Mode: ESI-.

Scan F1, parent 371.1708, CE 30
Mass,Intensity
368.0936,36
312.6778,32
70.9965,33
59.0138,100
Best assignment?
Ion formula probably C18H27O8-. Some main peaks are unassigned, so the spectrum may be mixed. The spectrum may be mixed. It comes off at 5.6 min.

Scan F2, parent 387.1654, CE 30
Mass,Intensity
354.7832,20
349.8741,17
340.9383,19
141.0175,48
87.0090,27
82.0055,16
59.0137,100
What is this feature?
Ion formula probably C18H27O9-. This scan alone may not settle the call. The spectrum may be mixed. It comes off at 5.6 min.

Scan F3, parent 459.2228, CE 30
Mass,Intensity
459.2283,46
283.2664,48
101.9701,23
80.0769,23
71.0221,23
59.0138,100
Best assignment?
Ion formula probably C22H35O10-. This scan alone may not settle the call. The spectrum may be mixed. It comes off at 5.6 min.

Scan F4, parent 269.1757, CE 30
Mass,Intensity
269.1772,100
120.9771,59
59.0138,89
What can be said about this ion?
Ion formula probably C15H25O4-. This scan alone may not settle the call. The spectrum may be mixed. It comes off at 5.6 min.

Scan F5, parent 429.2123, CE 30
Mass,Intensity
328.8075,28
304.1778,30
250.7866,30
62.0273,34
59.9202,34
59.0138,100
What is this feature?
Ion formula probably C21H33O9-. This scan alone may not settle the call. Some main peaks are unassigned, so the spectrum may be mixed. The spectrum may be mixed. It comes off at 5.6 min.

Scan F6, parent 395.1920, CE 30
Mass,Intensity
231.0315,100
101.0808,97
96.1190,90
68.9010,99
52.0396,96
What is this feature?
Ion formula probably C17H31O10-. This ion alone may not settle the call. Some main peaks are unassigned, so the spectrum may be mixed. The spectrum may be mixed. It comes off at 5.6 min.

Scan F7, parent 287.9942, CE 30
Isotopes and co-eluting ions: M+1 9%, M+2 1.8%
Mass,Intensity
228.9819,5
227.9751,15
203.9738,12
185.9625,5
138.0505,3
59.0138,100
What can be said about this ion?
Candidate ion formulas, none certain: C8H8N3O5P2-, score 0.75. The first would be C8H9N3O5P2 as [M-H]-. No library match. It comes off at 5.6 min.

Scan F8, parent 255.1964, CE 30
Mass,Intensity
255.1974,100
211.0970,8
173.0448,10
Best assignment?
Ion formula probably C15H27O3-. This scan alone may not settle the call. The spectrum may be mixed. It comes off at 5.6 min.

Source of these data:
Sample origin: Caenorhabditis elegans
Acquired on: Thermo Orbitrap ID-X Tribrid
Preparation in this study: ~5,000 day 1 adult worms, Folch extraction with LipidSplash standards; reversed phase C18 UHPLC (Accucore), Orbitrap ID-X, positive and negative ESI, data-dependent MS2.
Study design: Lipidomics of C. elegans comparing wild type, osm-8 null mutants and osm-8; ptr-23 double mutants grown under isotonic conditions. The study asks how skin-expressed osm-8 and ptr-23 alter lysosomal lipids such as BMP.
Run details: time: day 1 adult; genotype: osm-8(dr170) mutant; method: negative mode lipidomics, C18; medium: NGM plates with OP50, 51 mM NaCl; material: whole worms (day 1 adults)
Data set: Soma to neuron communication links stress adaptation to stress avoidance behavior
